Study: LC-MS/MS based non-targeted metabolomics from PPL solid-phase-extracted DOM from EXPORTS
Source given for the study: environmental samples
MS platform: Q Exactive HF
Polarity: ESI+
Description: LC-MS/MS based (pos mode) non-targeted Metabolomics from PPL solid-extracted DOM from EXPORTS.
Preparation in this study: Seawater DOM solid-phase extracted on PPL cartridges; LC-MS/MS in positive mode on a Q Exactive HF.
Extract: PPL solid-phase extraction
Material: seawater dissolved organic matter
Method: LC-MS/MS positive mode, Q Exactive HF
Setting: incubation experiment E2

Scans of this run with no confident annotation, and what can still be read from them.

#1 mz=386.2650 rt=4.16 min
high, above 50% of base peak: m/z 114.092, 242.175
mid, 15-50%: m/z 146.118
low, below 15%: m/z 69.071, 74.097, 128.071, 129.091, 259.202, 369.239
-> Ion C19H36N3O5+, likely [M+H]+ of C19H35N3O5; structure open. Likely class: Fatty Acyls.
Possible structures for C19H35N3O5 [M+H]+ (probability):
COC(=O)CCCCCNC(=O)CCCCCNC(=O)CCCCC(N)=O (in silico) (0.11)
none of these (0.89)
Assigned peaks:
m/z 69.071 C5H9+
m/z 74.097 C4H12N+
m/z 114.092 C6H12NO+
m/z 128.071 C6H10NO2+
m/z 129.091 C7H13O2+
m/z 146.118 C7H16NO2+
m/z 242.175 C13H24NO3+
m/z 369.239 C19H33N2O5+

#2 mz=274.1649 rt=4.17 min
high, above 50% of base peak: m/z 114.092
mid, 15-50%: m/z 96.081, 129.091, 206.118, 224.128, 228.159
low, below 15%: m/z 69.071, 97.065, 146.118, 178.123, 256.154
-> [M+H]+ of C13H23NO5; a weak lead is 6-[(6-methoxy-6-oxohexyl)amino]-6-oxohexanoic acid, COC(=O)CCCCCNC(=O)CCCCC(=O)O or something close to it. Likely class: Fatty Acyls.
Possible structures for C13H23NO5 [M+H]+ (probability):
6-[(6-methoxy-6-oxohexyl)amino]-6-oxohexanoic acid, COC(=O)CCCCCNC(=O)CCCCC(=O)O (0.34)
O=C(O)CCCCCNC(=O)CCCCCC(=O)O (in silico) (0.04)
none of these (0.62)
Assigned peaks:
m/z 69.071 C5H9+
m/z 96.081 C6H10N+
m/z 97.065 C6H9O+
m/z 114.092 C6H12NO+
m/z 129.091 C7H13O2+
m/z 146.118 C7H16NO2+
m/z 178.123 C11H16NO+
m/z 206.118 C12H16NO2+
m/z 224.128 C12H18NO3+
m/z 228.159 C12H22NO3+
m/z 256.154 C13H22NO4+

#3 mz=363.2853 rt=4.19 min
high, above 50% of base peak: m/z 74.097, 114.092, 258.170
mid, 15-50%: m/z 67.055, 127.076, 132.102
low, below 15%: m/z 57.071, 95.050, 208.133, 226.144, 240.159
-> Low-mass fragments fit 132.102 C6H14NO2+, 127.076 C7H11O2+, 114.092 C6H12NO+, 95.050 C6H7O+, 74.097 C4H12N+, 67.055 C5H7+, 57.071 C4H9+.

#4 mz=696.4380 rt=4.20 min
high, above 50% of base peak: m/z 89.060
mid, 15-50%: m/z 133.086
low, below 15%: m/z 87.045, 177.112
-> [M+NH4]+ of C30H62O16, probably HO-PEG15-OH, OCCOCCOCCOCCOCCOCCOCCOCCOCCOCCOCCOCCOCCOCCOCCO. Likely class: Organooxygen compounds.
Possible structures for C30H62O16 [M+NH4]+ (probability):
HO-PEG15-OH, OCCOCCOCCOCCOCCOCCOCCOCCOCCOCCOCCOCCOCCOCCOCCO (0.89)
none of these (0.11)
Assigned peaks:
m/z 87.045 C4H7O2+
m/z 89.060 C4H9O2+ (*CCOCCO)
m/z 133.086 C6H13O3+ (*CCOCCOCCO)
m/z 177.112 C8H17O4+ (*CCOCCOCCOCCO)

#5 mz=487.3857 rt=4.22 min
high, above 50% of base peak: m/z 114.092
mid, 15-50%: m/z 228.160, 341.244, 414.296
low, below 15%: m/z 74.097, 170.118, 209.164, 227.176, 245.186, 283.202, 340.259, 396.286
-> Low-mass fragments fit 114.092 C6H12NO+. Tentative formulas, best first: C25H51N4O5+, score 0.10.

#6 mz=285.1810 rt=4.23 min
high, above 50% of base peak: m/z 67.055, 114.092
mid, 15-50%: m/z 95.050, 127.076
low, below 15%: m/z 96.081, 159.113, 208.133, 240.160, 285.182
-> Ion C14H25N2O4+, likely [M+H]+ of C14H24N2O4; structure open.
Assigned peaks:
m/z 67.055 C5H7+
m/z 95.050 C6H7O+
m/z 96.081 C6H10N+
m/z 114.092 C6H12NO+
m/z 127.076 C7H11O2+
m/z 159.113 C7H15N2O2+
m/z 208.133 C12H18NO2+
m/z 240.160 C13H22NO3+
m/z 285.182 C14H25N2O4+ (precursor)

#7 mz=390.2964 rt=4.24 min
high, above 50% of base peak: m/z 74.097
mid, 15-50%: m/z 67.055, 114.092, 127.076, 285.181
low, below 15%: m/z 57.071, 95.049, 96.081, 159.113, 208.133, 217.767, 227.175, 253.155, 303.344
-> Low-mass fragments fit 127.076 C7H11O2+, 114.092 C6H12NO+, 96.081 C6H10N+, 95.049 C6H7O+, 74.097 C4H12N+, 67.055 C5H7+, 57.071 C4H9+. Tentative formulas, best first: C19H40N3O5+, score 0.44.

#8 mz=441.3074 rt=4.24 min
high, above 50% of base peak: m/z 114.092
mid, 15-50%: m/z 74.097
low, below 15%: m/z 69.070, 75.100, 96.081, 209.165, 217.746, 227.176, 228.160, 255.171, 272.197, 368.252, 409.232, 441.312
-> Low-mass fragments fit 114.092 C6H12NO+, 96.081 C6H10N+, 74.097 C4H12N+, 69.070 C5H9+. Tentative formulas, best first: C22H41N4O5+, score 0.38.
